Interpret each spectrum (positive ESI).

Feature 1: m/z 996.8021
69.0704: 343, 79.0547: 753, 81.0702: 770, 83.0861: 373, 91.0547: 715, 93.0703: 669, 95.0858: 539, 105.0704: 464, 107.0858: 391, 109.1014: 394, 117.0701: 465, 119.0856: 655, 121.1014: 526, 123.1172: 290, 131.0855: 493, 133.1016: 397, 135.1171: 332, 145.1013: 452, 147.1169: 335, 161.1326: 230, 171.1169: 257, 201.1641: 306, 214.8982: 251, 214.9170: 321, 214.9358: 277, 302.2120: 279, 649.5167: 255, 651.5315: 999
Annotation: Ion formula C65H106NO6+; adduct and structure open. It comes off at 819 s.
Peak assignments: m/z 69.0704 C5H9+; m/z 79.0547 C6H7+; m/z 81.0702 C6H9+; m/z 83.0861 C6H11+; m/z 91.0547 C7H7+; m/z 93.0703 C7H9+; m/z 95.0858 C7H11+; m/z 105.0704 C8H9+; m/z 107.0858 C8H11+; m/z 109.1014 C8H13+; m/z 117.0701 C9H9+; m/z 119.0856 C9H11+; m/z 121.1014 C9H13+; m/z 123.1172 C9H15+; m/z 131.0855 C10H11+; m/z 133.1016 C10H13+; m/z 135.1171 C10H15+; m/z 145.1013 C11H13+; m/z 147.1169 C11H15+; m/z 161.1326 C12H17+; m/z 171.1169 C13H15+; m/z 201.1641 C15H21+; m/z 302.2120 C19H28NO2+

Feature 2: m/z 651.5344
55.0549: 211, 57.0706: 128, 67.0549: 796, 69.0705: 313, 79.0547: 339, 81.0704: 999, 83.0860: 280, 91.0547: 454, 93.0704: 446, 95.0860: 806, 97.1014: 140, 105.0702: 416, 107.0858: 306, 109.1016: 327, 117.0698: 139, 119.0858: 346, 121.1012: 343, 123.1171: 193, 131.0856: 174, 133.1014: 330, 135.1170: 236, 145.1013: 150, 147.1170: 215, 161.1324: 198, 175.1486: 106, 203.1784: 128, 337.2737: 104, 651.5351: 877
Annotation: Tentative composition C43H71O4+. It comes off at 831 s.
Peak assignments: m/z 55.0549 C4H7+; m/z 57.0706 C4H9+; m/z 67.0549 C5H7+; m/z 69.0705 C5H9+; m/z 79.0547 C6H7+; m/z 81.0704 C6H9+; m/z 83.0860 C6H11+; m/z 91.0547 C7H7+; m/z 93.0704 C7H9+; m/z 95.0860 C7H11+; m/z 97.1014 C7H13+; m/z 105.0702 C8H9+; m/z 107.0858 C8H11+; m/z 109.1016 C8H13+; m/z 117.0698 C9H9+; m/z 119.0858 C9H11+; m/z 121.1012 C9H13+; m/z 123.1171 C9H15+; m/z 131.0856 C10H11+; m/z 133.1014 C10H13+; m/z 135.1170 C10H15+; m/z 145.1013 C11H13+; m/z 147.1170 C11H15+; m/z 161.1324 C12H17+; m/z 175.1486 C13H19+; m/z 337.2737 C21H37O3+; m/z 651.5351 precursor

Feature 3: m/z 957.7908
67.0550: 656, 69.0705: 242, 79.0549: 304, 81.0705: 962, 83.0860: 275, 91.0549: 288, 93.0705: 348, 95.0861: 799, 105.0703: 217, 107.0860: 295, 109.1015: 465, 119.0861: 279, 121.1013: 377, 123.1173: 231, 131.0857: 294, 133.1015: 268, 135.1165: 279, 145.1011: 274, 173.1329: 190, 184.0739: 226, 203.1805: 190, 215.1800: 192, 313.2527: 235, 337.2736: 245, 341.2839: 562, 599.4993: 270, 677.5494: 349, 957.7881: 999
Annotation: Low-mass fragments fit 173.1329 C13H17+, 145.1011 C11H13+, 133.1015 C10H13+, 131.0857 C10H11+, 123.1173 C9H15+, 121.1013 C9H13+, 119.0861 C9H11+, 109.1015 C8H13+, 107.0860 C8H11+, 105.0703 C8H9+, 95.0861 C7H11+, 93.0705 C7H9+, 91.0549 C7H7+, 83.0860 C6H11+, 81.0705 C6H9+, 79.0549 C6H7+, 69.0705 C5H9+, 67.0550 C5H7+. No formula scored well. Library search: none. It comes off at 835 s.

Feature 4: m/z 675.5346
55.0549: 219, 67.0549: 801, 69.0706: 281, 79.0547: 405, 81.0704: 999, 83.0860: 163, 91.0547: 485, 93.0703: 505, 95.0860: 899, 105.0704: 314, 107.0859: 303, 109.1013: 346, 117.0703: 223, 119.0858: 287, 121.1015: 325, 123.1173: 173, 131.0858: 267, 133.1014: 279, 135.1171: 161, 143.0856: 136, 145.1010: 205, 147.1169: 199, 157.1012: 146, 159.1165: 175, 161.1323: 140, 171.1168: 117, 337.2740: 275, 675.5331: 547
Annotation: Ranked ion formulas (unconfirmed): C45H71O4+ (score 0.69, explains 93%); C37H75N2O6S+ (score 0.09, explains 93%). If right, neutral C45H70O4, [M+H]+. If C45H71O4+: fragment formulas: 337.2740 C21H37O3+, 171.1168 C13H15+, 161.1323 C12H17+, 159.1165 C12H15+, 157.1012 C12H13+, 147.1169 C11H15+, 145.1010 C11H13+, 143.0856 C11H11+, 135.1171 C10H15+, 133.1014 C10H13+, 131.0858 C10H11+, 123.1173 C9H15+, 121.1015 C9H13+, 119.0858 C9H11+, 117.0703 C9H9+, 109.1013 C8H13+, 107.0859 C8H11+, 105.0704 C8H9+, 95.0860 C7H11+, 93.0703 C7H9+, 91.0547 C7H7+, 83.0860 C6H11+, 81.0704 C6H9+, 79.0547 C6H7+, 69.0706 C5H9+, 67.0549 C5H7+, 55.0549 C4H7+. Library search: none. It comes off at 842 s.

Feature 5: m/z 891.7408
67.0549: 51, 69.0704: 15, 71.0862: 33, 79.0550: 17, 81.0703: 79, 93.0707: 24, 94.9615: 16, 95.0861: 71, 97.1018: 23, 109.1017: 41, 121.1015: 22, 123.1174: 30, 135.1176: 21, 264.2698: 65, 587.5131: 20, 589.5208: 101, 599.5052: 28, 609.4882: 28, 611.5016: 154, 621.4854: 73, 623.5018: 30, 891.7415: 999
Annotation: Likely formula C56H100O6 ([M+Na]+, ion C56H100NaO6+). It comes off at 854 s.
Peak assignments: m/z 67.0549 C5H7+; m/z 69.0704 C5H9+; m/z 71.0862 C5H11+; m/z 79.0550 C6H7+; m/z 81.0703 C6H9+; m/z 93.0707 C7H9+; m/z 95.0861 C7H11+; m/z 97.1018 C7H13+; m/z 109.1017 C8H13+; m/z 121.1015 C9H13+; m/z 123.1174 C9H15+; m/z 135.1176 C10H15+; m/z 611.5016 C38H68NaO4+; m/z 621.4854 C39H66NaO4+; m/z 623.5018 C39H68NaO4+; m/z 891.7415 precursor

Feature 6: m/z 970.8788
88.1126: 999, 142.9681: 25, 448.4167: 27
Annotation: Tentative composition C62H116NO6+. It comes off at 869 s.

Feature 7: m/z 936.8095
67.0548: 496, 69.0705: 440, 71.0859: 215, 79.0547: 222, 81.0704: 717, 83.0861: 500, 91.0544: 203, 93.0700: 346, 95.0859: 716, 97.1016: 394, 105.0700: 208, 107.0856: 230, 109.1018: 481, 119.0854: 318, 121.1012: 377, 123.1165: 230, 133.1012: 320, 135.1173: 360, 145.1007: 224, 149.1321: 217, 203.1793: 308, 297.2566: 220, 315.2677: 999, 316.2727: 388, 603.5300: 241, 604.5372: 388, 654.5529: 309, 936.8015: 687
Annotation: Tentative composition C61H107O6+. What was isolated is the M+1 isotope of that ion. It comes off at 871 s.

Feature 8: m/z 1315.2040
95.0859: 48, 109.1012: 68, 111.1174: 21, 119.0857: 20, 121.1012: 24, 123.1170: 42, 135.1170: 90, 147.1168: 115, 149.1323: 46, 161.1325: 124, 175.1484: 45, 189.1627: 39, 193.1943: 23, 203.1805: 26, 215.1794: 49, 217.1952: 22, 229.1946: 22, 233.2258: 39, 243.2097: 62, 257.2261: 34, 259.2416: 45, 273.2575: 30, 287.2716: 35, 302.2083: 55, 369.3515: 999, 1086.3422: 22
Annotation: Ion formula C90H156NO4+; adduct and structure open. This ion alone may not settle the call. It comes off at 876 s.

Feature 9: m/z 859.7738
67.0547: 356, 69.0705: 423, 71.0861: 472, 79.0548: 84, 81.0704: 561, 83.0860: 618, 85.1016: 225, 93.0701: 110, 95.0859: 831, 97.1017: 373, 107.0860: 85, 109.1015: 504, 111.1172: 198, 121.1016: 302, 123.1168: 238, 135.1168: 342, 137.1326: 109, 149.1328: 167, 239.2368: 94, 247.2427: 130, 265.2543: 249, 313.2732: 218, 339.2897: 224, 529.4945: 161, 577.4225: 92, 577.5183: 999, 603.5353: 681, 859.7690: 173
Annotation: Ion formula C55H103O6+; adduct and structure open. It comes off at 879 s.
Peak assignments: m/z 67.0547 C5H7+; m/z 69.0705 C5H9+; m/z 71.0861 C5H11+; m/z 79.0548 C6H7+; m/z 81.0704 C6H9+; m/z 83.0860 C6H11+; m/z 85.1016 C6H13+; m/z 93.0701 C7H9+; m/z 95.0859 C7H11+; m/z 97.1017 C7H13+; m/z 107.0860 C8H11+; m/z 109.1015 C8H13+; m/z 111.1172 C8H15+; m/z 121.1016 C9H13+; m/z 123.1168 C9H15+; m/z 135.1168 C10H15+; m/z 137.1326 C10H17+; m/z 149.1328 C11H17+; m/z 247.2427 C18H31+; m/z 265.2543 C18H33O+; m/z 339.2897 C21H39O3+; m/z 603.5353 C39H71O4+; m/z 859.7690 precursor

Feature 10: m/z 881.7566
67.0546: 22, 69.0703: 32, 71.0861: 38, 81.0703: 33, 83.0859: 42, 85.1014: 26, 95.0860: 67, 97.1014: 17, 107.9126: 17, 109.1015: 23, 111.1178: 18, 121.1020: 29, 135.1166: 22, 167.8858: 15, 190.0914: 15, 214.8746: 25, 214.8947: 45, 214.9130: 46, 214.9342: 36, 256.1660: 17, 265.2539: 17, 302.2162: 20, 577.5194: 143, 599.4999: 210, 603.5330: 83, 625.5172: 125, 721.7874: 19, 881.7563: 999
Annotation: Ion formula C55H102NaO6+; adduct and structure open. It comes off at 880 s.
Peak assignments: m/z 67.0546 C5H7+; m/z 69.0703 C5H9+; m/z 71.0861 C5H11+; m/z 81.0703 C6H9+; m/z 83.0859 C6H11+; m/z 85.1014 C6H13+; m/z 95.0860 C7H11+; m/z 97.1014 C7H13+; m/z 109.1015 C8H13+; m/z 111.1178 C8H15+; m/z 121.1020 C9H13+; m/z 135.1166 C10H15+; m/z 265.2539 C18H33O+; m/z 603.5330 C37H72NaO4+; m/z 625.5172 C39H70NaO4+; m/z 881.7563 precursor

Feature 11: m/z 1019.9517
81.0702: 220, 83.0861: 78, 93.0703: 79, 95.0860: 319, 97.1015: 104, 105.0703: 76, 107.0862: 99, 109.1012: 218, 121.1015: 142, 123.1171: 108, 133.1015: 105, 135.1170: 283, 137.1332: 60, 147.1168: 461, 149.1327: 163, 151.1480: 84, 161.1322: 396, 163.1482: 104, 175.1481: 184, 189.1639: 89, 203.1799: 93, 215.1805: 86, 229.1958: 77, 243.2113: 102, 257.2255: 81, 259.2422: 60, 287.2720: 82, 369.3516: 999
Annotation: Low-mass fragments fit 163.1482 C12H19+, 149.1327 C11H17+, 147.1168 C11H15+, 137.1332 C10H17+, 135.1170 C10H15+, 133.1015 C10H13+, 123.1171 C9H15+, 121.1015 C9H13+, 109.1012 C8H13+, 107.0862 C8H11+, 105.0703 C8H9+, 97.1015 C7H13+, 95.0860 C7H11+, 93.0703 C7H9+, 83.0861 C6H11+, 81.0702 C6H9+. No formula scored well. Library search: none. It comes off at 898 s.

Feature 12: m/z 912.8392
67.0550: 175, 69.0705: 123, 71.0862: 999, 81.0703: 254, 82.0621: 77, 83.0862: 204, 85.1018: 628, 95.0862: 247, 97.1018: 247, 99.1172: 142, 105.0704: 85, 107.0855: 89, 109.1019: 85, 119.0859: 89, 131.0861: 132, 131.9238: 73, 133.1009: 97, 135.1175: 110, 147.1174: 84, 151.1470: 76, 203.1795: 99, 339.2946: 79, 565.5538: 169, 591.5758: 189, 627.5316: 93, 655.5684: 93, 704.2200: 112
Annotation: Tentative composition C59H110NO5+. It comes off at 906 s.
Peak assignments: m/z 67.0550 C5H7+; m/z 69.0705 C5H9+; m/z 71.0862 C5H11+; m/z 81.0703 C6H9+; m/z 83.0862 C6H11+; m/z 85.1018 C6H13+; m/z 95.0862 C7H11+; m/z 97.1018 C7H13+; m/z 99.1172 C7H15+; m/z 105.0704 C8H9+; m/z 107.0855 C8H11+; m/z 109.1019 C8H13+; m/z 119.0859 C9H11+; m/z 131.0861 C10H11+; m/z 133.1009 C10H13+; m/z 135.1175 C10H15+; m/z 147.1174 C11H15+; m/z 203.1795 C15H23+; m/z 591.5758 C42H73N+•; m/z 655.5684 C43H75O4+

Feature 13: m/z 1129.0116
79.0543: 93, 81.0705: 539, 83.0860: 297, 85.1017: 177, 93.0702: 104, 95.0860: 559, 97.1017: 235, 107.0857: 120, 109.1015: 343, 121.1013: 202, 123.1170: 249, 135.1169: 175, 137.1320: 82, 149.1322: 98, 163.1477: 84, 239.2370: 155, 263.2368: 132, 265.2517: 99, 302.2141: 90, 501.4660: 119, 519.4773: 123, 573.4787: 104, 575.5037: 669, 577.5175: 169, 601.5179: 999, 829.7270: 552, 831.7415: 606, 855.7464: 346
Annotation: Low-mass fragments fit 135.1169 C10H15+, 123.1170 C9H15+, 121.1013 C9H13+, 109.1015 C8H13+, 107.0857 C8H11+, 97.1017 C7H13+, 95.0860 C7H11+, 93.0702 C7H9+, 85.1017 C6H13+, 83.0860 C6H11+, 81.0705 C6H9+, 79.0543 C6H7+. No formula scored well. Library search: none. It comes off at 909 s.

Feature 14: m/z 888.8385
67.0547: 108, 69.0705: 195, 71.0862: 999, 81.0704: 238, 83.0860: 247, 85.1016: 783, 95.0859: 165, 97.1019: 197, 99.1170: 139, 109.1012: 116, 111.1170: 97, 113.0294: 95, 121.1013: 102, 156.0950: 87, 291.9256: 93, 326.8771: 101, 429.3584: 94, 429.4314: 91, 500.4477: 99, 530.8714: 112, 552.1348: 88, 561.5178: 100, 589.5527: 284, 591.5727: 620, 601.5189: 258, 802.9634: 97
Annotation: Tentative composition C57H110NO5+. It comes off at 911 s.
Peak assignments: m/z 67.0547 C5H7+; m/z 69.0705 C5H9+; m/z 71.0862 C5H11+; m/z 81.0704 C6H9+; m/z 83.0860 C6H11+; m/z 85.1016 C6H13+; m/z 95.0859 C7H11+; m/z 97.1019 C7H13+; m/z 99.1170 C7H15+; m/z 109.1012 C8H13+; m/z 111.1170 C8H15+; m/z 121.1013 C9H13+; m/z 429.3584 C25H49O5+; m/z 429.4314 C27H57O3+; m/z 591.5727 C39H75O3+

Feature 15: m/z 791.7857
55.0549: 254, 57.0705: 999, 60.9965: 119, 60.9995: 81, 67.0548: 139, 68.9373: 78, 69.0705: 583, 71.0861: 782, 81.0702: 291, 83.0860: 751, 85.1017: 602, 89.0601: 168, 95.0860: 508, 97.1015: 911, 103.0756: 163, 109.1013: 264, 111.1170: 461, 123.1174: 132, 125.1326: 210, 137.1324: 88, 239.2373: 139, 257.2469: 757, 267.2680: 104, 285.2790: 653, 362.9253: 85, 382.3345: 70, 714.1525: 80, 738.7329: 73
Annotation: Tentative composition C52H103O4+. It comes off at 917 s.
Peak assignments: m/z 55.0549 C4H7+; m/z 57.0705 C4H9+; m/z 67.0548 C5H7+; m/z 69.0705 C5H9+; m/z 71.0861 C5H11+; m/z 81.0702 C6H9+; m/z 83.0860 C6H11+; m/z 85.1017 C6H13+; m/z 95.0860 C7H11+; m/z 97.1015 C7H13+; m/z 103.0756 C5H11O2+; m/z 109.1013 C8H13+; m/z 111.1170 C8H15+; m/z 123.1174 C9H15+; m/z 125.1326 C9H17+; m/z 137.1324 C10H17+; m/z 239.2373 C16H31O+; m/z 285.2790 C18H37O2+

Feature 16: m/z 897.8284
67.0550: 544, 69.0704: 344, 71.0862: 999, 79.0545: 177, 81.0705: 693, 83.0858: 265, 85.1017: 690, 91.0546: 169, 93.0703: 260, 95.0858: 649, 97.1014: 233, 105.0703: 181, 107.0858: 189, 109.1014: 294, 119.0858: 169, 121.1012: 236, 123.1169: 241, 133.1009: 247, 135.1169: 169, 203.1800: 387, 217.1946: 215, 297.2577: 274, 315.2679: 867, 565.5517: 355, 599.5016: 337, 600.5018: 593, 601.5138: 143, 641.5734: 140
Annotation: Tentative composition C59H109O5+. This ion alone may not settle the call. It comes off at 920 s.
Peak assignments: m/z 67.0550 C5H7+; m/z 69.0704 C5H9+; m/z 71.0862 C5H11+; m/z 79.0545 C6H7+; m/z 81.0705 C6H9+; m/z 83.0858 C6H11+; m/z 85.1017 C6H13+; m/z 91.0546 C7H7+; m/z 93.0703 C7H9+; m/z 95.0858 C7H11+; m/z 97.1014 C7H13+; m/z 105.0703 C8H9+; m/z 107.0858 C8H11+; m/z 109.1014 C8H13+; m/z 119.0858 C9H11+; m/z 121.1012 C9H13+; m/z 123.1169 C9H15+; m/z 133.1009 C10H13+; m/z 135.1169 C10H15+; m/z 203.1800 C15H23+; m/z 297.2577 C22H33+

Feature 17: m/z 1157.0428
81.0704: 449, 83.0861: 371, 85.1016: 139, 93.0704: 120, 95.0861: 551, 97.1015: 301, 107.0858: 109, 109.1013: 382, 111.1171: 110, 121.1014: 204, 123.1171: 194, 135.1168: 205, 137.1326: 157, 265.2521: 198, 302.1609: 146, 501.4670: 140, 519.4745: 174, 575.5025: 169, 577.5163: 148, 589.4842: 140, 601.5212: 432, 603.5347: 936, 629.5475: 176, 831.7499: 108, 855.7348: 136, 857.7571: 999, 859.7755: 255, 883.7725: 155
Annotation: Likely formula C73H134O8 ([M+NH4]+, ion C73H138NO8+). It comes off at 925 s.
Peak assignments: m/z 81.0704 C6H9+; m/z 83.0861 C6H11+; m/z 85.1016 C6H13+; m/z 93.0704 C7H9+; m/z 95.0861 C7H11+; m/z 97.1015 C7H13+; m/z 107.0858 C8H11+; m/z 109.1013 C8H13+; m/z 111.1171 C8H15+; m/z 121.1014 C9H13+; m/z 123.1171 C9H15+; m/z 135.1168 C10H15+; m/z 137.1326 C10H17+; m/z 302.1609 C14H24NO6+; m/z 501.4670 C34H61O2+; m/z 855.7348 C54H97NO6+•; m/z 859.7755 C55H103O6+

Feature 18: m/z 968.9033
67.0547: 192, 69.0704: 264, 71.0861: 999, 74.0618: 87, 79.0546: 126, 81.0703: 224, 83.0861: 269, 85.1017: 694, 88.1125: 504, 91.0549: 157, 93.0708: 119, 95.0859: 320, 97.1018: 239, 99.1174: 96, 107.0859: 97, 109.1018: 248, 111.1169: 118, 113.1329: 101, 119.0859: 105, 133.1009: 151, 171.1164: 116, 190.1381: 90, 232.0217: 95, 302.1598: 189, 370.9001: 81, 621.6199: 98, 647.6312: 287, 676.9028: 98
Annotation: Low-mass fragments fit 119.0859 C9H11+, 113.1329 C8H17+, 111.1169 C8H15+, 109.1018 C8H13+, 107.0859 C8H11+, 99.1174 C7H15+, 97.1018 C7H13+, 95.0859 C7H11+, 93.0708 C7H9+, 91.0549 C7H7+, 88.1125 C5H14N+, 85.1017 C6H13+, 83.0861 C6H11+, 81.0703 C6H9+, 79.0546 C6H7+, 71.0861 C5H11+, 69.0704 C5H9+, 67.0547 C5H7+. No formula scored well. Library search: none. It comes off at 944 s.

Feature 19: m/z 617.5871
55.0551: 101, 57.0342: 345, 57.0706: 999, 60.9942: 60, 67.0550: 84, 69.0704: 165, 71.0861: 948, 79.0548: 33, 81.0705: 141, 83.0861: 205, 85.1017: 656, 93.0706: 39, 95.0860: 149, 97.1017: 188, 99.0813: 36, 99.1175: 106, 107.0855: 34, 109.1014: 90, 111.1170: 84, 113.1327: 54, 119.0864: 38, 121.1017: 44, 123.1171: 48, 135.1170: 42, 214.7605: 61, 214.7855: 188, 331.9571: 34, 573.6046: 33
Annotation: Tentative composition C41H77O3+. This ion alone may not settle the call. It comes off at 951 s.
Peak assignments: m/z 55.0551 C4H7+; m/z 57.0342 C3H5O+; m/z 57.0706 C4H9+; m/z 67.0550 C5H7+; m/z 69.0704 C5H9+; m/z 71.0861 C5H11+; m/z 81.0705 C6H9+; m/z 83.0861 C6H11+; m/z 85.1017 C6H13+; m/z 95.0860 C7H11+; m/z 97.1017 C7H13+; m/z 99.1175 C7H15+; m/z 109.1014 C8H13+; m/z 111.1170 C8H15+; m/z 113.1327 C8H17+; m/z 121.1017 C9H13+; m/z 123.1171 C9H15+; m/z 135.1170 C10H15+

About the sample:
Species: Mus musculus
Mass spectrometer: Thermo Q Exactive HF-X Orbitrap
Preparation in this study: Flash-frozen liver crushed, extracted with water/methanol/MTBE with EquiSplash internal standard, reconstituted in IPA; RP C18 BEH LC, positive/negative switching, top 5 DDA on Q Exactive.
Sample metadata: genotype: wild type; material: liver; method: reversed phase C18 lipidomics, positive/negative switching; extract: water/methanol/MTBE liquid-liquid partition; strain: C57BL/6J
Dataset: p53 K316P mutation results in increased liver triglyceride levels and increased rates of de novo lipogenesis.
